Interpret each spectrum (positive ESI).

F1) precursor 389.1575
73.941 2
85.121 3
91.026 2
132.093 2 C10H12+•
133.040 3
135.080 4 C9H11O+
149.023 4 C8H5O3+
149.095 4 C10H13O+
157.101 4 C12H13+
163.075 3 C10H11O2+
184.888 2
212.997 2
216.916 2
229.122 2 C15H17O2+
231.142 3
245.116 2
269.153 3 C18H21O2+
283.167 3 C17H24NaO2+
303.084 8 C14H16NaO6+ loss of C5H10O
329.176 4
340.031 2
351.650 2
389.157 100 C19H26NaO7+ precursor
Assignment: Tentative composition C19H26NaO7+. This scan alone may not settle the call. RT 815 s.
Ranked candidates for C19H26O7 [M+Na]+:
  Scirpenol 3,15-diacetate, CC(=O)OCC12CCC(C)=CC1OC1C(OC(C)=O)C(O)C2(C)C12CO2, p=12%
  Diacetoxyscirpenol, CC(=O)OCC12CCC(C)=CC1OC1C(O)C(OC(C)=O)C2(C)C12CO2, p=5%
  not listed, p=83%

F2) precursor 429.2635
72.081 4
83.049 3
95.049 5 C6H7O+
97.064 3
105.069 2
109.064 5 C7H9O+
119.085 4
121.101 6 C9H13+
123.080 14 C8H11O+
125.060 24 C7H9O2+
131.085 3
132.996 2
137.096 4
139.075 5 C8H11O2+
145.101 15 C11H13+
147.080 4 C10H11O+
147.116 3
149.023 15 C8H5O3+
149.096 3
151.076 20 C9H11O2+
163.112 100 C11H15O+
167.070 10 C9H11O3+
173.096 9 C12H13O+
177.126 5
181.123 7 C11H17O2+
187.112 5 C13H15O+
189.127 4
193.050 7 C10H9O4+
203.106 6 C13H15O2+
205.122 34 C13H17O2+
207.138 8 C13H19O2+
223.133 4
225.149 11 C13H21O3+
341.064 8
359.077 6
385.093 8
Assignment: Tentative composition C26H37O5+. RT 820 s.

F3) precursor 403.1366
99.090 1
109.101 1 C8H13+
116.941 1
127.119 1
137.057 6 C6H10NaO2+
149.095 2 C10H13O+
160.099 1
185.134 1
192.771 1
227.257 1
252.208 1
281.159 1
289.068 10 C13H14NaO6+
303.084 14 C14H16NaO6+
309.828 1
339.202 1
383.746 1
385.210 2
403.136 100 C19H24NaO8+ precursor
Assignment: Composition C19H24NaO8+; not identified further. This scan alone may not settle the call. RT 823 s.

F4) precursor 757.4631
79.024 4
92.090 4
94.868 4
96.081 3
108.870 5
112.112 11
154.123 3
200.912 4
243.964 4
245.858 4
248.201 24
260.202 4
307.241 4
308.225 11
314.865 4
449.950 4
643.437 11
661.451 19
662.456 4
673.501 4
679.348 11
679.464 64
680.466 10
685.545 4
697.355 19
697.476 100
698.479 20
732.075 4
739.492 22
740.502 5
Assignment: Tentative composition C42H65N2O10+. This scan alone may not settle the call. RT 826 s.

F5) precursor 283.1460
81.070 11 C6H9+
105.070 8 C8H9+
107.086 9 C8H11+
117.070 7 C9H9+
119.085 10 C9H11+
131.086 14 C10H11+
133.101 21 C10H13+
135.081 8 C9H11O+
143.086 16 C11H11+
145.101 15 C11H13+
147.116 10 C11H15+
155.085 32 C12H11+
157.101 24
159.117 39 C12H15+
169.078 13 C10H14Cl+
169.101 17 C13H13+
171.117 10 C13H15+
183.117 10 C14H15+
185.133 10 C14H17+ loss of C2H7ClO2
187.148 10 C14H19+ loss of C2H5ClO2
195.093 29 C12H16Cl+ loss of C4H8O2
199.148 45 C15H19+ loss of CH5ClO2
201.127 10 C14H17O+ loss of C2H7ClO
201.164 47 C15H21+ loss of CH3ClO2
211.148 82 C16H19+ loss of H5ClO2
217.159 49 C15H21O+ loss of CH3ClO
223.112 7
223.150 7
225.128 7
229.159 100 C16H21O+ loss of H3ClO
235.125 63 C15H20Cl+ loss of CH4O2
247.125 28 C16H20Cl+ loss of 2 H2O
247.169 15 C16H23O2+ loss of HCl
253.136 31 C15H22ClO+ loss of CH2O
265.137 31
283.147 64 C16H24ClO2+ precursor
Assignment: Tentative composition C16H24ClO2+. RT 826 s.

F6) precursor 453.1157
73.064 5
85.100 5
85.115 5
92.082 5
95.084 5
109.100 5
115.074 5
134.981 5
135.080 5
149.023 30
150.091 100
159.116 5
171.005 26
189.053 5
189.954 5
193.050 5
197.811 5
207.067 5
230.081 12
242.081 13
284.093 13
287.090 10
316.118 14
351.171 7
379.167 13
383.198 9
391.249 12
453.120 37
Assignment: Small ions: 150.091 C9H12NO+, 73.064 C4H9O+. RT 838 s.

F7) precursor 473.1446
131.050 1
133.029 3
149.023 92 C8H5O3+
175.039 14 C10H7O3+
177.055 2
193.050 66 C10H9O4+
219.065 4 C12H11O4+
237.076 2
263.092 4
341.066 65 C18H13O7+
343.082 3
359.076 50 C18H15O8+
369.096 1
385.092 100 C20H17O8+ loss of C4H8O2
429.118 48 C22H21O9+ loss of C2H4O
473.144 20 C24H25O10+ precursor
Assignment: Tentatively O=C1OCCOCCOC(=O)c2cccc(c2)C(=O)OCCOCCOC(=O)c2cccc1c2 or a related isomer (C24H24O10, [M+H]+). Likely class: Carboxylic acids and derivatives. RT 843 s.
Ranked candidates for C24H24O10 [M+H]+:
  O=C1OCCOCCOC(=O)c2ccc(cc2)C(=O)OCCOCCOC(=O)c2ccc1cc2, p=30%
  O=C1OCCOCCOC(=O)c2cccc(c2)C(=O)OCCOCCOC(=O)c2cccc1c2, p=10%
  O=C1OCCOCCOC(=O)c2ccccc2C(=O)OCCOCCOC(=O)c2ccccc21, p=5%
  not listed, p=55%

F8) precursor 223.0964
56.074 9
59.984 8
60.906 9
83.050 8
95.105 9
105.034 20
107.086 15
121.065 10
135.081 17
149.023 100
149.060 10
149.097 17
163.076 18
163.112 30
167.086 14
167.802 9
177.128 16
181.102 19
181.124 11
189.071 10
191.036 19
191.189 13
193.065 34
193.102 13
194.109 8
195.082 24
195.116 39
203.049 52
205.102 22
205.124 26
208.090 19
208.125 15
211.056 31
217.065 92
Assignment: C12H15O4+; most likely C12H14O4 as [M+H]+. No structure assigned. RT 844 s.

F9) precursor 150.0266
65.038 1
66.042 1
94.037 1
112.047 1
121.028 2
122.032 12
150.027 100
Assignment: Neutral losses: CO to 122.032. RT 845 s.

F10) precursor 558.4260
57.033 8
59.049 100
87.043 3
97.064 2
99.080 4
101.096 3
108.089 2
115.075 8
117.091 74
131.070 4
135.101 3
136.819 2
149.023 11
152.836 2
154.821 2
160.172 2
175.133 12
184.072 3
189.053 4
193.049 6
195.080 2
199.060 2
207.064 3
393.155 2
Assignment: Small ions: 117.091 C6H13O2+, 115.075 C6H11O2+, 59.049 C3H7O+, 57.033 C3H5O+. Candidate ion formulas, none certain: C33H56N3O4+ (83% of fragment height). RT 846 s.

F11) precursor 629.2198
50.965 1
61.057 1
62.951 1
112.931 1
118.874 1
128.852 1
149.025 2
154.071 1
171.092 1
193.051 3
275.840 1
277.068 23 C12H14NaO6+
278.074 2
305.103 2
313.275 1
347.114 2
366.431 1
375.142 35 C18H24NaO7+
376.145 6
419.000 2
438.032 1
513.043 5
513.077 10
513.152 100
514.156 20
541.188 3
556.056 1
606.937 1
Assignment: C30H38NaO13+; most likely C30H38O13 as [M+Na]+. No structure assigned. This scan alone may not settle the call. RT 848 s.

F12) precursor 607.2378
59.049 3
129.053 2
133.029 5 C8H5O2+
149.023 100 C8H5O3+
171.044 4 C11H7O2+
175.039 3
177.054 1
189.055 42 C11H9O3+
193.049 87 C10H9O4+
207.065 3
227.052 29 C8H12NaO6+
228.055 1
233.081 10 C13H13O4+
251.091 3
255.086 33 C12H15O6+
281.102 26 C14H17O6+
291.122 1
295.117 68 C15H19O6+
309.133 10 C16H21O6+
325.125 10 C14H22NaO7+
341.065 31
359.076 12
369.098 1
379.103 1
385.092 38
393.115 6 C17H22NaO9+
403.100 1
403.138 1
403.177 6
429.117 29
443.134 3
473.143 15
487.164 1
491.122 4
491.174 4
607.245 4
Assignment: Tentative composition C28H40NaO13+. This scan alone may not settle the call. RT 849 s.

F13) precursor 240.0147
166.986 1
179.994 97 C8H6NS2+ (*CSc1nc2ccccc2s1)
198.004 7 C8H8NOS2+ loss of C2H2O
207.989 100 C9H6NOS2+ loss of CH4O
240.015 32 C10H10NO2S2+ precursor
Assignment: Likely methyl 2-(1,3-benzothiazol-2-ylsulfanyl)acetate, COC(=O)CSc1nc2ccccc2s1 (C10H9NO2S2, [M+H]+). Likely class: Benzothiazoles. RT 857 s.
Ranked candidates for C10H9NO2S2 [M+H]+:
  methyl 2-(1,3-benzothiazol-2-ylsulfanyl)acetate, COC(=O)CSc1nc2ccccc2s1, p=80%
  not listed, p=20%

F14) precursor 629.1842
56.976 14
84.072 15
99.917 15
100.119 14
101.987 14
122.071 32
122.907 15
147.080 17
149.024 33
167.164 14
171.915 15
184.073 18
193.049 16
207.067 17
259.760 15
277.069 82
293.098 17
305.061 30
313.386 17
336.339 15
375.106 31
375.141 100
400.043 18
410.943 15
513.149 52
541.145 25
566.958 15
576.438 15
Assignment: Tentative composition C29H34NaO14+. This ion alone may not settle the call. RT 859 s.

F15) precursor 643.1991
53.048 3
54.999 3
72.024 3
82.066 2
84.911 3
149.023 4 C8H5O3+
149.187 3
240.051 3
257.166 3
265.756 3
277.071 6 C14H13O6+
291.049 9 C14H11O7+
292.769 3
361.096 5
375.140 11
389.125 10
469.110 36 C22H22NaO10+
504.160 3
509.120 3
527.053 10
527.116 100 C24H24NaO12+
541.630 3
585.124 4
585.213 32
605.509 3
Assignment: C30H36NaO14+; most likely C30H36O14 as [M+Na]+. No structure assigned. This scan alone may not settle the call. RT 860 s.

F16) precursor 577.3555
122.072 1
149.024 1
193.050 2
217.086 2
227.053 1
255.085 3
323.148 4
363.141 8
375.141 2
385.228 1
393.154 1
447.295 2
461.142 7
462.146 1
491.167 1
505.243 6
505.276 10
505.335 100 C24H50NaO9+ loss of C3H4O2
506.279 2
506.353 19
Assignment: C27H54NaO11+; most likely C27H54O11 as [M+Na]+. No structure assigned. This scan alone may not settle the call. RT 861 s.
Ranked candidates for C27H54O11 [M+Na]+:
  CC(O)COC(C)COC(C)COC(C)COC(C)COC(C)COC(C)COC(C)COCCC(=O)O, p=23%
  CCCCCCCCOCCOCCOCCOCCOCCOCCOCCOCCOCCC(=O)O, p=22%
  not listed, p=55%

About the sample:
Source given for the study: environmental samples
Acquired on: Q Exactive
Preparation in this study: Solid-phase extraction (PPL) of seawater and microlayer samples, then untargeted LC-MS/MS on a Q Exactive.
Sample: extract: solid-phase extraction (PPL); setting: seaspray mesocosm; material: total organic matter
Title: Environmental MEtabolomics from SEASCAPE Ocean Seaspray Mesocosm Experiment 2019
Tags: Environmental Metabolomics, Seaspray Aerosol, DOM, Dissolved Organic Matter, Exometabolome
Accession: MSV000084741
